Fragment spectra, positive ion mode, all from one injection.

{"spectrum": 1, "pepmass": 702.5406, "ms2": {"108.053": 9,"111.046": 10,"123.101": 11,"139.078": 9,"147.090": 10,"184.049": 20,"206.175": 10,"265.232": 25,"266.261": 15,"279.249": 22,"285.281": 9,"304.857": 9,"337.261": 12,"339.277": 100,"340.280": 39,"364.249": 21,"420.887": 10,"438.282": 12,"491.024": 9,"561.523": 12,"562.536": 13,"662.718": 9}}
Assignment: Losses from the precursor: C2H8NO4P to 561.523. It comes off at 7.8 min.

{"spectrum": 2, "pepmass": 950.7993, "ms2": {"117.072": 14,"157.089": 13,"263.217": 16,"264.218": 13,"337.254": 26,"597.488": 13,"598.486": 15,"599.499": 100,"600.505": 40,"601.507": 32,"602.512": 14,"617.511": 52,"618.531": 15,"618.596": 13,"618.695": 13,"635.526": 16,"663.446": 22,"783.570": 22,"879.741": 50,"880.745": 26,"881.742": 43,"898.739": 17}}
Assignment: Best ion formula, uncertain: C57H108NO9+. A better scan would help confirm this. It comes off at 7.1 min.

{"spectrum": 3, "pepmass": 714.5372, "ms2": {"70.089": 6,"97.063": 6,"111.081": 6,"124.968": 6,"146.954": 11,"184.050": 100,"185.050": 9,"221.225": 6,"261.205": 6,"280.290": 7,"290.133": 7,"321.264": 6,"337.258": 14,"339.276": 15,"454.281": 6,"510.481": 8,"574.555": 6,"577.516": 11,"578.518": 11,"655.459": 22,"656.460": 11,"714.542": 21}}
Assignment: Fragments with one fitting formula: 111.081 C7H11O+. Formula candidates: C38H78NNaO7P+ 0.08. It comes off at 7.4 min.

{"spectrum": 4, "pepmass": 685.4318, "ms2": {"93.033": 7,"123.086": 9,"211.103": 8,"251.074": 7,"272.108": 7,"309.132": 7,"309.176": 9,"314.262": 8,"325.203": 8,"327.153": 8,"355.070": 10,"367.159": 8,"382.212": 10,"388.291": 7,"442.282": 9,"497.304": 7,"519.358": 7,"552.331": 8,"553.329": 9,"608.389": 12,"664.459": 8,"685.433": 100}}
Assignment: Best ion formula, uncertain: C42H63NaO4P+. This ion alone may not settle the call. It comes off at 6.8 min.

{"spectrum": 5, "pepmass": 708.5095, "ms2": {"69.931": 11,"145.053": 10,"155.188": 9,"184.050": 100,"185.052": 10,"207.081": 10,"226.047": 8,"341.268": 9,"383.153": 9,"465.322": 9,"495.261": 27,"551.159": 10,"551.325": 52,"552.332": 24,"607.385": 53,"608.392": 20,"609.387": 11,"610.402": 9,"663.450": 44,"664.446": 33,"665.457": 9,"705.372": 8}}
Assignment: Losses from the precursor: C2H7N to 663.450. Formula candidates: C37H76NO7P2+ 0.19. It comes off at 7.1 min.

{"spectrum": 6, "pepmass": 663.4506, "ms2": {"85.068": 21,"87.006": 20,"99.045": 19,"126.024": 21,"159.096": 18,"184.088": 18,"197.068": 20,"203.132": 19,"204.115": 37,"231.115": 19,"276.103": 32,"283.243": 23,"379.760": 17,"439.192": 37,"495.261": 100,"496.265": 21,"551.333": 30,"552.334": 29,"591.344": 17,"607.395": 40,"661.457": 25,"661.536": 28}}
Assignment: Composition C42H64O4P+; not identified further. A better scan would help confirm this. It comes off at 6.8 min.

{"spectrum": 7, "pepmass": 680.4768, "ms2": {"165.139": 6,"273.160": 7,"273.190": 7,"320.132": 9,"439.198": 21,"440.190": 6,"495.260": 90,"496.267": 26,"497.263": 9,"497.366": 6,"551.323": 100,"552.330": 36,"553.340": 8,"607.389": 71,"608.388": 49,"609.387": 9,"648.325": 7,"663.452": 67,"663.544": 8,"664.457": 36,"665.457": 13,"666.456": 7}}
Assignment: Losses from the precursor: NH3 to 663.452. Fragments: 663.452 C42H64O4P+, 608.388 C37H55NO4P+, 607.389 C38H56O4P+, 273.160 C14H26O3P+. Best ion formula, uncertain: C42H67NO4P+. It comes off at 6.9 min.

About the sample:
Instrument: maXis
Method: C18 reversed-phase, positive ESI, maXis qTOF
Run type: blank
Data set: Cross Sectional CF Sputum Samples
Tags: cystic fibrosis, sputum
